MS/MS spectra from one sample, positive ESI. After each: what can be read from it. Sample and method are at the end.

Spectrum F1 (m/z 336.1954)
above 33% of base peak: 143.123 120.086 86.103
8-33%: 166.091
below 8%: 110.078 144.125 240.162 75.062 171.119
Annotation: Tentative composition C17H26N3O4+. A better scan would help confirm this. Some main peaks are unassigned, so the spectrum may be mixed. tR 211 s.

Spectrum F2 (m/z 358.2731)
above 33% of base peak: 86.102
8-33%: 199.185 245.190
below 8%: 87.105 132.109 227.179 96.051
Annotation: Tentative composition C18H36N3O4+. Some main peaks are unassigned, so the spectrum may be mixed. tR 224 s.

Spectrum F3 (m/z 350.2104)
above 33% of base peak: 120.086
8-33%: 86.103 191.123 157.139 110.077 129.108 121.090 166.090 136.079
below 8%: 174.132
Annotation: C18H28N3O4+; most likely C18H27N3O4 as [M+H]+. No structure assigned. Some main peaks are unassigned, so the spectrum may be mixed. tR 214 s.

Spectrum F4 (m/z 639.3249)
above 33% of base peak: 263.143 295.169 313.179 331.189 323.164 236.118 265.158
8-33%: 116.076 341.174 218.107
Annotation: Tentative composition C30H47N4O11+. Confidence 0.64. tR 218 s.
Ranked candidates for C30H46N4O11 [M+H]+: 0.14 CC(C)CC(NC(=O)C(NCC(=O)C(O)C(O)C(O)CO)C(C)O)C(=O)NC(Cc1ccccc1)C(=O)N1CCCC1C(=O)O (in silico); 0.86 other
Assigned peaks: 331.189 C15H27N2O6+

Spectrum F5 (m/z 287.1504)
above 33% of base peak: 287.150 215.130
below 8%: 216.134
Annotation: Tentative composition C12H24NaO6+. A better scan would help confirm this. Confidence 0.69. tR 216 s.
Ranked candidates for C12H24O6 [M+Na]+: 0.31 3-[2-[2-(2-propoxyethoxy)ethoxy]ethoxy]propanoic acid, CCCOCCOCCOCCOCCC(=O)O; 0.69 other
Assigned peaks: 215.130 C11H19O4+ (CH5NaO2 lost); 287.150 precursor

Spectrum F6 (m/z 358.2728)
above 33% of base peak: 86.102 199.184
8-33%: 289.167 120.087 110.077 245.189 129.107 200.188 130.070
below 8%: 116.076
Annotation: Tentative composition C18H36N3O4+. Some main peaks are unassigned, so the spectrum may be mixed. tR 222 s.

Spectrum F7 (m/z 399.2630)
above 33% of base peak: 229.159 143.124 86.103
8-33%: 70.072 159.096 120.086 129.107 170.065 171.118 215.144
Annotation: Ion formula C19H35N4O5+; adduct and structure open. A better scan would help confirm this. tR 215 s.

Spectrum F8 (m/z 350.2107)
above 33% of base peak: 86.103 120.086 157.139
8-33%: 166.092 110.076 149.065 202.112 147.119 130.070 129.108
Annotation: Tentative composition C18H28N3O4+. Some main peaks are unassigned, so the spectrum may be mixed. tR 212 s.

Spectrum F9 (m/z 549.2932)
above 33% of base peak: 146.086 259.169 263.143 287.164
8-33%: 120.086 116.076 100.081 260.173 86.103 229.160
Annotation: Tentative composition C27H41N4O8+. Confidence 0.63. tR 229 s.
Assigned peaks: 229.160 C16H21O+

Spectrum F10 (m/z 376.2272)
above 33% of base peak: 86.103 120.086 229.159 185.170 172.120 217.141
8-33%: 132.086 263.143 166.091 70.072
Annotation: Tentative composition C20H30N3O4+. A better scan would help confirm this. Some main peaks are unassigned, so the spectrum may be mixed. tR 219 s.

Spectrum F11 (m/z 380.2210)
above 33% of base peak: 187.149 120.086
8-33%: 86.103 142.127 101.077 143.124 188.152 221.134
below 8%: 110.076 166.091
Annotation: C19H30N3O5+; most likely C19H29N3O5 as [M+H]+. No structure assigned. Class: Polypeptides. Confidence 0.90. tR 215 s.
Ranked candidates for C19H29N3O5 [M+H]+: 0.12 Thr-Leu-Phe, CC(C)CC(NC(=O)C(N)C(C)O)C(=O)NC(Cc1ccccc1)C(=O)O; 0.11 Thr-Ile-Phe, CCC(C)C(NC(=O)C(N)C(C)O)C(=O)NC(Cc1ccccc1)C(=O)O; 0.77 other
Assigned peaks: 187.149 C14H19+; 221.134 C17H17+

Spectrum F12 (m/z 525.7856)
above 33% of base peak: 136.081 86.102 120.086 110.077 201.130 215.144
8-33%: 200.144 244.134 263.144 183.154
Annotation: Unassigned. tR 225 s.

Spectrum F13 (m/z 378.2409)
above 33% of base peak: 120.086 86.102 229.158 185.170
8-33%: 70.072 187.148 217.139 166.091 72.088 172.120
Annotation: Tentative composition C20H32N3O4+. Some main peaks are unassigned, so the spectrum may be mixed. tR 220 s.

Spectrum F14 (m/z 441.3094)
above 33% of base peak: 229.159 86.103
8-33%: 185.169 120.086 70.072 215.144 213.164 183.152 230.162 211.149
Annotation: C22H41N4O5+; most likely C22H40N4O5 as [M+H]+. No structure assigned. tR 222 s.

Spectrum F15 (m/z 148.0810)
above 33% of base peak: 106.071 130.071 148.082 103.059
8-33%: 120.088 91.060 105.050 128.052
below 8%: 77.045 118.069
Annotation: Tentative composition C6H14NOS+. A better scan would help confirm this. Confidence 0.54. tR 217 s.
Assigned peaks: 103.059 C5H11S+ (CH3NO lost); 106.071 C4H12NS+ (C2H2O lost); 118.069 C5H12NS+ (CH2O lost); 130.071 C6H12NS+ (H2O lost)

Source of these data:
Sample origin: Mus musculus
MS platform: impact
Sample metadata: extract: 50% methanol; infection phase: post; method: LC-MS C18 positive ESI, maXis Impact; material: feces; time: day 17 post-infection; latitude and longitude as deposited: 32.84 N, 117.26 W; health: Chagas disease (infected); treatment: Trypanosoma cruzi infection (CL+Luc)
